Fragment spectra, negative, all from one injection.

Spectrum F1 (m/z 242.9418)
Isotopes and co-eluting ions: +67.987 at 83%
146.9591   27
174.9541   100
Reads as inorganic or metal-containing ion. Estimated probability 0.80. Elutes at 12.1 min. Collision energy 25.

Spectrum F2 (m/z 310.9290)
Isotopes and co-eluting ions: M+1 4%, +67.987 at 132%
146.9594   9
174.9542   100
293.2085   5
Reads as inorganic or metal-containing ion. Estimated probability 0.80. Elutes at 12.1 min. Collision energy 25.

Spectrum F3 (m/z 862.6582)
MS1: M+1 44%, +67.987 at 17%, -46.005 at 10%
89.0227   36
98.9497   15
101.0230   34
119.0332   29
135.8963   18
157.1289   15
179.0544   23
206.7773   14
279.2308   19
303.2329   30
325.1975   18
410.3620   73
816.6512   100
Ion formula probably C47H92NO12-. Estimated probability 0.87. Elutes at 12.1 min. Collision energy 25.
Assigned peaks: 101.0230 = C4H5O3-; 119.0332 = C4H7O4-; 179.0544 = C6H11O6-; 279.2308 = C18H31O2-; 410.3620 = C25H48NO3-; 816.6512 = C46H90NO10- loss of CH2O2

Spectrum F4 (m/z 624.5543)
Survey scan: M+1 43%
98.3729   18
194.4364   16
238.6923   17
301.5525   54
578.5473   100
Ion formula C38H74NO5-; adduct and structure open. This scan alone may not settle the call. Some main peaks are unassigned, so the spectrum may be mixed. Elutes at 12.1 min. Collision energy 25.

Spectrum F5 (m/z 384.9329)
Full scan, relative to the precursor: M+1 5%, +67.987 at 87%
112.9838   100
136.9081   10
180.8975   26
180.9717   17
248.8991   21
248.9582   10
Reads as inorganic or metal-containing ion. Estimated probability 0.80. Elutes at 12.1 min. Collision energy 25.

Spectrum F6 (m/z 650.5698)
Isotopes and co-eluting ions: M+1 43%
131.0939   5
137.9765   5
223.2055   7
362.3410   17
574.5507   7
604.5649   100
Ion formula C40H76NO5-; adduct and structure open. Elutes at 12.1 min. Collision energy 25.

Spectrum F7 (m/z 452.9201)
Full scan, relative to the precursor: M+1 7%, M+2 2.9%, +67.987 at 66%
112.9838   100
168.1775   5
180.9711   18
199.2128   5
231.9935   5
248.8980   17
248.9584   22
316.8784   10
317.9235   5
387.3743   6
Reads as inorganic or metal-containing ion. Estimated probability 0.80. Elutes at 12.2 min. Collision energy 25.

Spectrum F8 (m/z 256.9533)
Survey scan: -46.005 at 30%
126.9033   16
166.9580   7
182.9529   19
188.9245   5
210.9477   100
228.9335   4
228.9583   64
Reads as inorganic or metal-containing ion. Estimated probability 0.80. Elutes at 12.2 min. Collision energy 25.

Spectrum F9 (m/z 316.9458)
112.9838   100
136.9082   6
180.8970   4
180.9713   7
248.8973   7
Reads as inorganic or metal-containing ion. Estimated probability 0.80. The spectrum may be mixed. Elutes at 12.2 min. Collision energy 25.

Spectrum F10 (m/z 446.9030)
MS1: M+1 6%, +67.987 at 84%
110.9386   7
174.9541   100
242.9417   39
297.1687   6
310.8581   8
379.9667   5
Reads as inorganic or metal-containing ion. Estimated probability 0.80. Elutes at 12.2 min. Collision energy 25.

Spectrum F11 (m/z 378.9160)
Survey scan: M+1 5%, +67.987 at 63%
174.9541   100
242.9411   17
Reads as inorganic or metal-containing ion. Estimated probability 0.80. Elutes at 12.2 min. Collision energy 25.

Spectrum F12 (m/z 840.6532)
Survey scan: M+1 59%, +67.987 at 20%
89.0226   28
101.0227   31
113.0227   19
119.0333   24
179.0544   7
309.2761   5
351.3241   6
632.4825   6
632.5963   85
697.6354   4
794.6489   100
Ion formula C48H90NO10-; adduct and structure open. Elutes at 12.2 min. Collision energy 25.

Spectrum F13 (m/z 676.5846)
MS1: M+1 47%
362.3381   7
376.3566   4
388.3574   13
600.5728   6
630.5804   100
Ion formula C42H78NO5-; adduct and structure open. Elutes at 12.3 min. Collision energy 25.

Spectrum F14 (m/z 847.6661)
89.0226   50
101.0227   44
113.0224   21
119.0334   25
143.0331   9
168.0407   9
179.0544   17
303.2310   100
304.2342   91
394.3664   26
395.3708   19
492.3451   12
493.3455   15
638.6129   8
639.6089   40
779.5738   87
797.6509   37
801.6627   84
Ion formula C47H92NO11-; adduct and structure open. The selected precursor is its M+1 isotope peak. The spectrum may be mixed. Elutes at 12.3 min. Collision energy 25.

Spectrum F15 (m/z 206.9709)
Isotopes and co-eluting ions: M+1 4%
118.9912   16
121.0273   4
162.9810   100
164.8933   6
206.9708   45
Reads as inorganic or metal-containing ion. This scan alone may not settle the call. Estimated probability 0.78. Elutes at 12.3 min. Collision energy 25.

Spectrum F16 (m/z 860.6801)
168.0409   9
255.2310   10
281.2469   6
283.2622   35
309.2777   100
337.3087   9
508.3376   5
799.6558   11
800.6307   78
Ion formula probably C48H94NO11-. Another ion of the same compound would help confirm this. Estimated probability 0.63. The spectrum may be mixed. Elutes at 12.3 min. Collision energy 25.
Assigned peaks: 255.2310 = C16H31O2-; 281.2469 = C18H33O2-; 283.2622 = C18H35O2-; 309.2777 = C20H37O2-; 337.3087 = C22H41O2-

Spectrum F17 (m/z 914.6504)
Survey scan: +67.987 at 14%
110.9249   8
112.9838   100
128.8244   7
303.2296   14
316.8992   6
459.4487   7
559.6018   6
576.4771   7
Ion formula probably C48H93NNaO13-. Another ion of the same compound would help confirm this. Some main peaks are unassigned, so the spectrum may be mixed. Elutes at 12.3 min. Collision energy 25.

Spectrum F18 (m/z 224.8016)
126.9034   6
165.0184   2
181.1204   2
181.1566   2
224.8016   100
Reads as inorganic or metal-containing ion. This scan alone may not settle the call. Estimated probability 0.78. Elutes at 12.4 min. Collision energy 25.

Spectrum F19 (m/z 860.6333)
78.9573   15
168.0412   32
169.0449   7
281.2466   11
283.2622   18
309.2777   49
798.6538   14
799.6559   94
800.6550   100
Ion formula probably C47H91NO10P-. The spectrum may be mixed. Elutes at 12.4 min. Collision energy 25.

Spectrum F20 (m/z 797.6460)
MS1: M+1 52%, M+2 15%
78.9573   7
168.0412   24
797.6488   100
Probably SM 41:2;O2, C46H91N2O6P, as [M-H]-. Estimated probability 0.88. Elutes at 12.4 min. Collision energy 25.
Assigned peaks: 168.0412 = C4H11NO4P-; 797.6488 = precursor

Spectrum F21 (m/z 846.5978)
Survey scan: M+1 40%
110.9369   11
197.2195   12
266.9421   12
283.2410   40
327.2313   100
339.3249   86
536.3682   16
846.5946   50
A weak lead: PE 44:6, C49H86NO8P, [M-H]-. Estimated probability 0.60. Elutes at 12.5 min. Collision energy 25.
Assigned peaks: 283.2410 = C21H31-; 327.2313 = C22H31O2-; 339.3249 = C22H43O2-; 536.3682 = C27H55NO7P-; 846.5946 = precursor

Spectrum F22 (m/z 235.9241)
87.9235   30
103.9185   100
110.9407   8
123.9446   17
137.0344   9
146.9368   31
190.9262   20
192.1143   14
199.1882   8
Reads as inorganic or metal-containing ion. Estimated probability 0.80. Elutes at 12.5 min. Collision energy 25.

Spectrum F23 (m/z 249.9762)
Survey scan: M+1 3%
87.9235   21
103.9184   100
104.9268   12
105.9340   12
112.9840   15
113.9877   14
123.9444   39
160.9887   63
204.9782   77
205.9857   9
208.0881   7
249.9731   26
Reads as inorganic or metal-containing ion. Estimated probability 0.80. Elutes at 12.6 min. Collision energy 25.

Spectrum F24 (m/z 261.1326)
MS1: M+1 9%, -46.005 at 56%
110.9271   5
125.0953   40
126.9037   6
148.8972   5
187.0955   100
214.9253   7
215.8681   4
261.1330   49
Ion formula probably C12H21O6-. This spectrum alone may not be enough to confirm it. Estimated probability 0.64. Elutes at 12.6 min. Collision energy 25.
Assigned peaks: 125.0953 = C8H13O-; 187.0955 = C9H15O4- loss of C3H6O2; 261.1330 = precursor

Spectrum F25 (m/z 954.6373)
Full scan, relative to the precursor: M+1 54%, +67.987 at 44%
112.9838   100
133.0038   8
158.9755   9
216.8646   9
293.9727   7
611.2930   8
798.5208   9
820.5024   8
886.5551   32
Ion formula probably C50H94NNaO12P-. Another ion of the same compound would help confirm this. Estimated probability 0.69. Elutes at 12.7 min. Collision energy 25.
Assigned peaks: 112.9838 = C2H2NaO4-; 611.2930 = C29H49NaO10P-

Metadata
Mass spectrometer: Thermo Q Exactive Plus Orbitrap
Study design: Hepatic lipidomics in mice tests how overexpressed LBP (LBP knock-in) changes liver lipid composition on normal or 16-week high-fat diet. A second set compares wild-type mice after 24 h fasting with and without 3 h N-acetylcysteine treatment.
Method: negative mode, reversed phase C18
Run type: pooled QC
This injection: material: Liver; chromatography: Reversed phase; ACQUITY UPLC CSH C18 (100 x 2.1mm,1.7um)
Data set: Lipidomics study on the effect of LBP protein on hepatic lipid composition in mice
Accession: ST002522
